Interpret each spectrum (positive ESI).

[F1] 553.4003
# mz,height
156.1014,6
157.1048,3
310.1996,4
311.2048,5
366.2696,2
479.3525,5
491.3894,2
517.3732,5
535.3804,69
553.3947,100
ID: Tentative composition C34H53N2O4+. Observed at 7.9 min.

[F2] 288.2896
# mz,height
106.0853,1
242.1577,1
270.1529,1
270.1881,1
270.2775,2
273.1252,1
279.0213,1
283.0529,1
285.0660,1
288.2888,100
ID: Neutral losses: H2O to 270.2775. Ion formula C17H38NO2+; adduct and structure open. Observed at 7.9 min.

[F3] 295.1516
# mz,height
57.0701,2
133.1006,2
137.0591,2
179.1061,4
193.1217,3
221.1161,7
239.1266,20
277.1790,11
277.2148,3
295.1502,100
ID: Low-mass fragments fit 133.1006 C10H13+, 57.0701 C4H9+. Observed at 8.0 min.

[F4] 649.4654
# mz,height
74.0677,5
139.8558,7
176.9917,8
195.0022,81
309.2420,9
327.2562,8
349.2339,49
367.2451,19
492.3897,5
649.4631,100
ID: Tentative composition C36H66NaO8+. Another ion of the same compound would help confirm this. Observed at 8.2 min.

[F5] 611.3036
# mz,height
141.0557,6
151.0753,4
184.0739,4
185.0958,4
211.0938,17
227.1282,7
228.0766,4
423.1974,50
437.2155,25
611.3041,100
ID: Tentative composition C29H48NaO12+. Observed at 8.3 min.

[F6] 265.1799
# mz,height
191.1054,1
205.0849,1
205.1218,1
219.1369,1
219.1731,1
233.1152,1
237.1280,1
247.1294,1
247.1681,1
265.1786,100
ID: Neutral losses: H2O to 247.1681, CH2O2 to 219.1731, C2H6O to 219.1369. Tentative composition C16H25O3+. (p = 0.74). Observed at 8.3 min.

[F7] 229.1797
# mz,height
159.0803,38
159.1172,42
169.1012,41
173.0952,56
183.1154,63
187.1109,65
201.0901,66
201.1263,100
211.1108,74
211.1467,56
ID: No annotation. Observed at 8.5 min.

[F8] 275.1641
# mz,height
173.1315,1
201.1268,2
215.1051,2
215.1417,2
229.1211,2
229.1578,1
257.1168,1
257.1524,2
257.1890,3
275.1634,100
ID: Neutral losses: H2O to 257.1524, CH2O2 to 229.1578, C2H6O to 229.1211, C2H4O2 to 215.1417. Ion formula C17H23O3+; adduct and structure open. A better scan would help confirm this. (p = 0.98). Observed at 9.3 min.
Structure candidates for C17H22O3 [M+H]+, most likely first: 18% Podocarpic acid, CC1(C(=O)O)CCCC2(C)c3cc(O)ccc3CCC12 | 82% none of these

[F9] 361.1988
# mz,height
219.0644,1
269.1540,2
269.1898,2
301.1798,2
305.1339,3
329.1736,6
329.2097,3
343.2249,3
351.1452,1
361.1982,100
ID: Neutral losses: C4H8 to 305.1339. Tentative composition C19H30NaO5+. Observed at 9.4 min.

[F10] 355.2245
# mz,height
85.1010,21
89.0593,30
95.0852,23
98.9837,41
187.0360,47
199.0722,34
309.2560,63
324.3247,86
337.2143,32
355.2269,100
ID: Tentative composition C16H36O6P+. (p = 0.71). Observed at 9.5 min.
Structure candidates for C16H35O6P [M+H]+, most likely first: 9% 2-(2-dodecoxyethoxy)ethyl dihydrogen phosphate, CCCCCCCCCCCCOCCOCCOP(=O)(O)O | 7% CCCCCCCCCCCCOP(=O)(O)OCCOCCO (in silico) | 84% none of these

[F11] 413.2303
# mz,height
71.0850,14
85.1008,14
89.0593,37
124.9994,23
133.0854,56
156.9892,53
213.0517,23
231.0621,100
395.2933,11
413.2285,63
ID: Tentative composition C23H34NaO5+. A better scan would help confirm this. (p = 0.78). Observed at 9.5 min.

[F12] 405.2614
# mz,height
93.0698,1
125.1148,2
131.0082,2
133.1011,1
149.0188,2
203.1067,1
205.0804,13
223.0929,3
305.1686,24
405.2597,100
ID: Tentative composition C22H38NaO5+. Observed at 9.6 min.

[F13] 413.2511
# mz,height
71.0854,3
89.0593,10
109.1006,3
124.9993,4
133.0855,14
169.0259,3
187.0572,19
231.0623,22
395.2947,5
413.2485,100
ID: Low-mass fragments fit 133.0855 C6H13O3+, 109.1006 C8H13+, 89.0593 C4H9O2+, 71.0854 C5H11+. Ranked ion formulas (unconfirmed): C20H38NaO7+ (score 0.12, explains 60%). Observed at 9.8 min.

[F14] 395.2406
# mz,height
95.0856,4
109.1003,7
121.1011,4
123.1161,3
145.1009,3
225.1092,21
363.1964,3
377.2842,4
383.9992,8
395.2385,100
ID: Tentative composition C20H36NaO6+. (p = 0.84). Observed at 10.1 min.

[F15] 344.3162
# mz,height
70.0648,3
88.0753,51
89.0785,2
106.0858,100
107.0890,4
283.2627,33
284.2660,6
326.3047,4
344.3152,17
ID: [M+H]+ of C20H41NO3; probably N,N-bis(2-hydroxyethyl)hexadecanamide, CCCCCCCCCCCCCCCC(=O)N(CCO)CCO or a near isomer. Class: Fatty Acyls. (p = 0.78). Observed at 10.1 min.
Structure candidates for C20H41NO3 [M+H]+, most likely first: 78% N,N-bis(2-hydroxyethyl)hexadecanamide, CCCCCCCCCCCCCCCC(=O)N(CCO)CCO | 22% none of these

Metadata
Source given for the study: environmental samples
Mass spectrometer: LTQ Orbitrap Elite
Preparation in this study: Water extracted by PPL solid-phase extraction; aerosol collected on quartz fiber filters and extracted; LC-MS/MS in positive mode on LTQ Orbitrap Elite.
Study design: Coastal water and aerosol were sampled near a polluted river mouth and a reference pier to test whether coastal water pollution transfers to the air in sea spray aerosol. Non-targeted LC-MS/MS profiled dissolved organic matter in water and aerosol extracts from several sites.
Material: seawater or river water
Extract: PPL solid-phase extraction
Method: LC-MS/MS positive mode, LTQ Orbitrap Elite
Latitude and longitude as deposited: 32.87 N, 117.26 W
Setting: pier ocean water
Study: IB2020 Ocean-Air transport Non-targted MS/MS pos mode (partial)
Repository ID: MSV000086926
